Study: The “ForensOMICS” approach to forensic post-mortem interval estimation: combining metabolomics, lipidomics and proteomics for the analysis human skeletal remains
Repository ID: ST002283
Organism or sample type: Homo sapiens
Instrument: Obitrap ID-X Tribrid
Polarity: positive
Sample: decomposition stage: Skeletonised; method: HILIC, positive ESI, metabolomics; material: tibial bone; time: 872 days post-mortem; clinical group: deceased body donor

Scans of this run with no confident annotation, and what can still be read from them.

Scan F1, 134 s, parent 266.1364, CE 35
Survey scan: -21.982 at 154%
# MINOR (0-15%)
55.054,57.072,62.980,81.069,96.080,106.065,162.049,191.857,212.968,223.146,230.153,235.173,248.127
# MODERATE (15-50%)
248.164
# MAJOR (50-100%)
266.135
Ion formula probably C12H21NNaO4+. Another ion of the same compound would help confirm this.

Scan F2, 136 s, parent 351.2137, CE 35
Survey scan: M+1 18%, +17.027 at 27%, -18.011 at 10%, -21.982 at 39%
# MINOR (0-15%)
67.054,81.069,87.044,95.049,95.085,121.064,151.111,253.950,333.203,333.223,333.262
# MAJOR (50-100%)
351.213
Precursor loses H2O to 333.203.

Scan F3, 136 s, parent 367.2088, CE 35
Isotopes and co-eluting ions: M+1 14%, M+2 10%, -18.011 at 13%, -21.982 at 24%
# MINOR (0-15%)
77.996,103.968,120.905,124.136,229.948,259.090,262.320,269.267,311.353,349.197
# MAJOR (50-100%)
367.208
Precursor loses H2O to 349.197. Ion formula probably C18H32NaO6+. A better scan would help confirm this.

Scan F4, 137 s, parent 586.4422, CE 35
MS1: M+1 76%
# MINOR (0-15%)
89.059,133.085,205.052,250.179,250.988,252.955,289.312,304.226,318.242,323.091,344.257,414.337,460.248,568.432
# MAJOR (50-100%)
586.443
Unassigned.

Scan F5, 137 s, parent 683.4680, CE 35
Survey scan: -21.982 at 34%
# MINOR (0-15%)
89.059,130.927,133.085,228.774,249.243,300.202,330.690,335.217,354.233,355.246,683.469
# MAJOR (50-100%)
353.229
Ion formula probably C36H68NaO10+.

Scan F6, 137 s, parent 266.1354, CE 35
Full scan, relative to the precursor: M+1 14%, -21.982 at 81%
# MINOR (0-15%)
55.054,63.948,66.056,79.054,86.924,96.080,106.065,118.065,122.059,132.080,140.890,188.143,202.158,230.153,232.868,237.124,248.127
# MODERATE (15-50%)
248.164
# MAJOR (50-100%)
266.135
Composition C12H21NNaO4+; not identified further. Another ion of the same compound would help confirm this.

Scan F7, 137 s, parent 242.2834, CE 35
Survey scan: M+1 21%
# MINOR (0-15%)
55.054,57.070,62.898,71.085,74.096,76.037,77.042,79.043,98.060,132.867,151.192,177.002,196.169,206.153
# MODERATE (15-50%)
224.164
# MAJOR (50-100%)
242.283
Composition C16H36N+; not identified further.

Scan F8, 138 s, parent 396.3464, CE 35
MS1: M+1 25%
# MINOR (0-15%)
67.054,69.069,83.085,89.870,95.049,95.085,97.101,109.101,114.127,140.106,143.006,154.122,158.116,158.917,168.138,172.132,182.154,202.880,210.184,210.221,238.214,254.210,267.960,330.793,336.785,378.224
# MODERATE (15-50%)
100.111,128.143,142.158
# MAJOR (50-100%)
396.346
C24H46NO3+; most likely C24H45NO3 as [M+H]+. No structure assigned. A better scan would help confirm this.
Candidates for C24H45NO3 [M+H]+, with the chance of each: 4-[(hexadecanoylamino)methyl]cyclohexane-1-carboxylic acid, CCCCCCCCCCCCCCCC(=O)NCC1CCC(C(=O)O)CC1: 0.19; none of these: 0.81
